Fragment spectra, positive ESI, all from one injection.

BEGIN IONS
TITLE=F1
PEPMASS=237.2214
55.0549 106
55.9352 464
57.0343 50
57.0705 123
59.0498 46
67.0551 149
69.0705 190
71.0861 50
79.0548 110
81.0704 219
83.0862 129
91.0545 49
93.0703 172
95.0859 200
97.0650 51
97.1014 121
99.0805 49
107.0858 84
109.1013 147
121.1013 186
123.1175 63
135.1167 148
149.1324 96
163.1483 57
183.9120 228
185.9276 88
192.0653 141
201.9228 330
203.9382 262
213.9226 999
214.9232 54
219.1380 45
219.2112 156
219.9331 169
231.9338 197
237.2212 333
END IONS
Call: Composition C16H29O+; not identified further. Some main peaks are unassigned, so the spectrum may be mixed. Eluted at 0.1 min.

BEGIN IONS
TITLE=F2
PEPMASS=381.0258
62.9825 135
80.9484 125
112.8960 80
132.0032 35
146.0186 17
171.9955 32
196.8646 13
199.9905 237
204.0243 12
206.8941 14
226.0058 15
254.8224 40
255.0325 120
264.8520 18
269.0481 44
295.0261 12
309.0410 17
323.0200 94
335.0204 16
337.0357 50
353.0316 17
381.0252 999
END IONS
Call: Tentative composition C14H10ClF4N2O4+. Eluted at 0.8 min.

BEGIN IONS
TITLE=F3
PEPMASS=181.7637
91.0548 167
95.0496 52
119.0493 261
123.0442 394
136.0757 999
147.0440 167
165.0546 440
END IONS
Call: No formula scored well. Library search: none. Eluted at 1.5 min.

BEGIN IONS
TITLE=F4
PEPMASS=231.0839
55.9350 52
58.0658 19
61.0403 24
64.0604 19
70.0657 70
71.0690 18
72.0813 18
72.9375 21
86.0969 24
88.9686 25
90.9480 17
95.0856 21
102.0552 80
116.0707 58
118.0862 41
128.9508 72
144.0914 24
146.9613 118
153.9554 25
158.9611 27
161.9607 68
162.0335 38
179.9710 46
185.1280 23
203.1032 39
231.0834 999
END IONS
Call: Low-mass fragments fit 102.0552 C4H8NO2+, 72.0813 C4H10N+, 70.0657 C4H8N+. Possible markers: 70.0657 (proline immonium). No formula scored well. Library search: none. Eluted at 1.5 min.

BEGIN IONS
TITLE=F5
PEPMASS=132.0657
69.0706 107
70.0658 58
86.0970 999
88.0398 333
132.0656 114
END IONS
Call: Tentative composition C5H10NO3+. Possibly formed in the source. Some main peaks are unassigned, so the spectrum may be mixed. Eluted at 1.7 min.

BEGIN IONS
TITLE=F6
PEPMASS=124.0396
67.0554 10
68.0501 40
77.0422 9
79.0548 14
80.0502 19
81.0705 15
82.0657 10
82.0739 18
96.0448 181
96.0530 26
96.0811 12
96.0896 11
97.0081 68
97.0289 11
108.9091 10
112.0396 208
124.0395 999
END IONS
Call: Tentative composition C6H6NO2+. This spectrum alone may not be enough to confirm it. Estimated probability 0.84. Eluted at 4.0 min.
Peaks:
68.0501 C4H6N+ loss of C2O2
80.0502 C5H6N+ loss of CO2
96.0448 C5H6NO+ loss of CO
97.0289 C5H5O2+ loss of HCN
124.0395 C6H6NO2+ precursor

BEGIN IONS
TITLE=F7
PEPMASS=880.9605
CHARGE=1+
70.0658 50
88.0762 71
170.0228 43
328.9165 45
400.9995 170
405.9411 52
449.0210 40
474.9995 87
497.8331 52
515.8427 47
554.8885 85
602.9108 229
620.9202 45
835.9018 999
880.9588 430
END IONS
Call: Low-mass fragments fit 88.0762 C4H10NO+, 70.0658 C4H8N+. No formula scored well. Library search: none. Eluted at 4.7 min.

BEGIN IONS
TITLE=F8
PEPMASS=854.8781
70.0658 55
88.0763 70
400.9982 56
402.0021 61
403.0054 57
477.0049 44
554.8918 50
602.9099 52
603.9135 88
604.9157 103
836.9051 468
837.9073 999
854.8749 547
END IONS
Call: Low-mass fragments fit 88.0763 C4H10NO+, 70.0658 C4H8N+. No formula scored well. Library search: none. Eluted at 4.7 min.

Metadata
Source: Homo sapiens
Study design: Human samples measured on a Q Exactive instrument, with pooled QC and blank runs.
Sample: method: Q Exactive
Project: data grenoble-08-06-2020-blabla
